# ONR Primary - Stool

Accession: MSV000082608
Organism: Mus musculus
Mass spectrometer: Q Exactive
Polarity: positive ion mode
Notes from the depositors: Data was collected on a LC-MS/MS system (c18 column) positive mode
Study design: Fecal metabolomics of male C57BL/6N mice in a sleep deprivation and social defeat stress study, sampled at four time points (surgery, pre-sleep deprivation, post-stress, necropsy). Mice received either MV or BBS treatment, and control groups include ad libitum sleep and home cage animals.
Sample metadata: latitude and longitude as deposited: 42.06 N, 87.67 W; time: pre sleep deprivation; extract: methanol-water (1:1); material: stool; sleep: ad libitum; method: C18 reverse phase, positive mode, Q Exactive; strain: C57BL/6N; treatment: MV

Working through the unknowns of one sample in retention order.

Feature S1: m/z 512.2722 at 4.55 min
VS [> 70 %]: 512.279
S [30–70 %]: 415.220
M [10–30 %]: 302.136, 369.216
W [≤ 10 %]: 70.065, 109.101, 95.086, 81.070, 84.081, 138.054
By mass alone: 109.101 C8H13+, 95.086 C7H11+, 84.081 C5H10N+, 81.070 C6H9+, 70.065 C4H8N+. Often a marker: 84.081 (lysine or pipecolate immonium), 70.065 (proline immonium); isomers are possible. Formula: undetermined. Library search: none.

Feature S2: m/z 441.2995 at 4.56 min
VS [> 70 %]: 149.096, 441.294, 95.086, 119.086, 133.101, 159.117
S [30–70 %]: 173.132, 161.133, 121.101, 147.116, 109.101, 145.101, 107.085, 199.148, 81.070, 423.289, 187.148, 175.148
Precursor loses H2O to 423.289. By mass alone: 173.132 C13H17+, 161.133 C12H17+, 159.117 C12H15+, 149.096 C10H13O+, 147.116 C11H15+, 145.101 C11H13+, 133.101 C10H13+, 121.101 C9H13+, 119.086 C9H11+, 109.101 C8H13+, 107.085 C8H11+, 95.086 C7H11+, 81.070 C6H9+. Formula: undetermined. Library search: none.

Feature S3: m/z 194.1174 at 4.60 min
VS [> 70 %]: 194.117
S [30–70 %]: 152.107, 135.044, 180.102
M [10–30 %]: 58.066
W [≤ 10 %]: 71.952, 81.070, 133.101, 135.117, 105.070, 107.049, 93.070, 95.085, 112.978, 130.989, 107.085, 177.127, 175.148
Best ion formula, uncertain: C11H16NO2+. Estimated probability 0.74.
Peaks:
- 58.066 C3H8N+
- 81.070 C6H9+
- 93.070 C7H9+
- 95.085 C7H11+ loss of C4H5NO2
- 105.070 C8H9+ loss of C3H7NO2
- 107.049 C7H7O+ loss of C4H9NO
- 107.085 C8H11+ loss of C3H5NO2
- 133.101 C10H13+ loss of CH3NO2
- 135.044 C8H7O2+ loss of C3H9N
- 135.117 C10H15+ loss of CHNO2
- 152.107 C9H14NO+ loss of C2H2O
- 180.102 C10H14NO2+ loss of CH2
- 194.117 C11H16NO2+ (precursor)

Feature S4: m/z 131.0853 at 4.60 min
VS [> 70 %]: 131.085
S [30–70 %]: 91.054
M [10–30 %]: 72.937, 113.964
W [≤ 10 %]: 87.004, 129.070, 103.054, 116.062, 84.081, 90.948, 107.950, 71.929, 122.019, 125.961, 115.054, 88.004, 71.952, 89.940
Precursor loses C2H4 to 103.054. By mass alone: 129.070 C10H9+, 115.054 C9H7+, 103.054 C8H7+, 91.054 C7H7+. Often a marker: 91.054 (benzyl or tropylium); isomers are possible. Formula: undetermined. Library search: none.

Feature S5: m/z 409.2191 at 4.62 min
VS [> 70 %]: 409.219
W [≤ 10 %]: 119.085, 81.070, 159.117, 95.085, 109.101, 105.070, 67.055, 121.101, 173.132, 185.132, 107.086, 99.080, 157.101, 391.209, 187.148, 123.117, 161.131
Precursor loses H2O to 391.209. By mass alone: 173.132 C13H17+, 159.117 C12H15+, 157.101 C12H13+, 123.117 C9H15+, 121.101 C9H13+, 119.085 C9H11+, 109.101 C8H13+, 107.086 C8H11+, 105.070 C8H9+, 99.080 C6H11O+, 95.085 C7H11+, 81.070 C6H9+, 67.055 C5H7+. Formula: undetermined. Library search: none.

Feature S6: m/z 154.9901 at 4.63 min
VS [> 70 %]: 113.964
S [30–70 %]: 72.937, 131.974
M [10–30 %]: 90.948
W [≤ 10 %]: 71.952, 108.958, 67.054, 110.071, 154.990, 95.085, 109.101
Reads as inorganic or metal-containing ion. Estimated probability 0.80.

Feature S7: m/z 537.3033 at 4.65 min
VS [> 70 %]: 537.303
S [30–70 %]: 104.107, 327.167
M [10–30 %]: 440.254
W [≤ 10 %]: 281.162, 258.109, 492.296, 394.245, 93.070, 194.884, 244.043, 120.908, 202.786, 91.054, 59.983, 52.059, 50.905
Likely formula C28H42N4O5 ([M+Na]+, ion C28H42N4NaO5+). This ion alone may not settle the call. Estimated probability 0.78.
Peaks:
- 91.054 C7H7+
- 93.070 C7H9+
- 104.107 C5H14NO+
- 394.245 C22H33N3NaO2+
- 537.303 C28H42N4NaO5+ (precursor)

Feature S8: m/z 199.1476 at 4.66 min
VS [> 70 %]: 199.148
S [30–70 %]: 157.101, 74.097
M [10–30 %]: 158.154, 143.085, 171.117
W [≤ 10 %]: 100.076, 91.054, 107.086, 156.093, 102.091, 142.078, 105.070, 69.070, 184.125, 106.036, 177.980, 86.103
Ion formula C15H19+; adduct and structure open. A better scan would help confirm this. Estimated probability 0.94.
Peaks:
- 69.070 C5H9+
- 91.054 C7H7+
- 105.070 C8H9+ loss of C7H10
- 107.086 C8H11+ loss of C7H8
- 143.085 C11H11+ loss of C4H8
- 157.101 C12H13+ loss of C3H6
- 171.117 C13H15+ loss of C2H4
- 199.148 C15H19+ (precursor)

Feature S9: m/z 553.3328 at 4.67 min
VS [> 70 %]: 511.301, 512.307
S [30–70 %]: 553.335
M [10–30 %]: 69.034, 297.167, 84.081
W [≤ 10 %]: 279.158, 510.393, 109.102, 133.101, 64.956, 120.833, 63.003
By mass alone: 133.101 C10H13+, 109.102 C8H13+, 84.081 C5H10N+, 69.034 C4H5O+. Formula: undetermined. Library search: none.

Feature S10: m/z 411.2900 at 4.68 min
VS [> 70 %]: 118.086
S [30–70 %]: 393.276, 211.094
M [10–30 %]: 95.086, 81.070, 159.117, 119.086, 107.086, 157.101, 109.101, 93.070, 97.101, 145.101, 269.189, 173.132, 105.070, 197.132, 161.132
By mass alone: 173.132 C13H17+, 161.132 C12H17+, 159.117 C12H15+, 157.101 C12H13+, 145.101 C11H13+, 119.086 C9H11+, 118.086 C5H12NO2+, 109.101 C8H13+, 107.086 C8H11+, 105.070 C8H9+, 97.101 C7H13+, 95.086 C7H11+, 93.070 C7H9+, 81.070 C6H9+. Formula: undetermined. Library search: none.

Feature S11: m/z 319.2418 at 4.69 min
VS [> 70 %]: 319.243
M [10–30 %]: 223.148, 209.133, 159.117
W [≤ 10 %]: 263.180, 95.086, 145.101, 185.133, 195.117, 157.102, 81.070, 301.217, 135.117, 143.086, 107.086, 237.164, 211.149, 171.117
Best ion formula, uncertain: C24H31+. Estimated probability 0.77.
Peaks:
- 81.070 C6H9+
- 95.086 C7H11+
- 107.086 C8H11+
- 135.117 C10H15+
- 143.086 C11H11+
- 145.101 C11H13+
- 157.102 C12H13+
- 159.117 C12H15+
- 171.117 C13H15+
- 185.133 C14H17+
- 195.117 C15H15+
- 209.133 C16H17+
- 223.148 C17H19+ loss of C7H12
- 237.164 C18H21+ loss of C6H10
- 263.180 C20H23+ loss of C4H8
- 319.243 C24H31+ (precursor)

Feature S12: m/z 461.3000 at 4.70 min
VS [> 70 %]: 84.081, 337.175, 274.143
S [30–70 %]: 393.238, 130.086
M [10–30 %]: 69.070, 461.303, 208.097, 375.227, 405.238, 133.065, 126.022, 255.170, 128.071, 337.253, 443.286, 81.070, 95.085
Likely formula C26H40N2O5 ([M+H]+, ion C26H41N2O5+). Estimated probability 0.87.
Peaks:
- 69.070 C5H9+
- 81.070 C6H9+
- 84.081 C5H10N+
- 95.085 C7H11+
- 128.071 C6H10NO2+
- 130.086 C6H12NO2+
- 133.065 C9H9O+
- 208.097 C11H14NO3+
- 255.170 C13H23N2O3+
- 274.143 C16H20NO3+
- 337.175 C17H25N2O5+
- 337.253 C24H33O+
- 375.227 C21H31N2O4+ loss of C5H10O
- 393.238 C21H33N2O5+ loss of C5H8
- 405.238 C22H33N2O5+ loss of C4H8
- 461.303 C26H41N2O5+ (precursor)

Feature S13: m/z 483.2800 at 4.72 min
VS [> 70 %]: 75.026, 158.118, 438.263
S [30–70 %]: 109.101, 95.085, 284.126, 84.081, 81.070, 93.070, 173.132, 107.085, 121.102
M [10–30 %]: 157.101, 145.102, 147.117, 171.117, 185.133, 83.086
Best ion formula, uncertain: C26H40N2NaO5+. This ion alone may not settle the call. Estimated probability 0.62.
Peaks:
- 81.070 C6H9+
- 83.086 C6H11+
- 84.081 C5H10N+
- 93.070 C7H9+
- 95.085 C7H11+
- 107.085 C8H11+
- 109.101 C8H13+
- 121.102 C9H13+
- 145.102 C11H13+
- 147.117 C11H15+
- 157.101 C12H13+
- 158.118 C8H16NO2+
- 171.117 C13H15+
- 173.132 C13H17+
- 185.133 C14H17+
- 284.126 C15H19NNaO3+
- 438.263 C25H37NNaO4+ loss of CH3NO

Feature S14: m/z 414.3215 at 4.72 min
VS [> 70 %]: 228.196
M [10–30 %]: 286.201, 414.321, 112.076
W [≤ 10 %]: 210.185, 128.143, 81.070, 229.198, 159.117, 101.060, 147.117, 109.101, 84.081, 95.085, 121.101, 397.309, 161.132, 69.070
Candidate ion formulas, none certain: C23H44NO5+ (score 0.88, explains 92%). The first would be C23H43NO5 as [M+H]+. Under C23H44NO5+: assigned ions: 286.201 C15H28NO4+, 228.196 C13H26NO2+, 210.185 C13H24NO+, 159.117 C12H15+, 128.143 C8H18N+, 112.076 C6H10NO+, 101.060 C5H9O2+, 81.070 C6H9+. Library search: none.

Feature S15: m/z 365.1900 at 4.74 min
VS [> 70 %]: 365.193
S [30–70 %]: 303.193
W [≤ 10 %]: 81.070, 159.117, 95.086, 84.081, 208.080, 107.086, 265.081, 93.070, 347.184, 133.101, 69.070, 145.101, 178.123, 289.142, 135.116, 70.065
By mass alone: 159.117 C12H15+, 145.101 C11H13+, 135.116 C10H15+, 133.101 C10H13+, 107.086 C8H11+, 95.086 C7H11+, 93.070 C7H9+, 84.081 C5H10N+, 81.070 C6H9+, 70.065 C4H8N+, 69.070 C5H9+. Often a marker: 84.081 (lysine or pipecolate immonium); isomers are possible. Formula: undetermined. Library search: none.
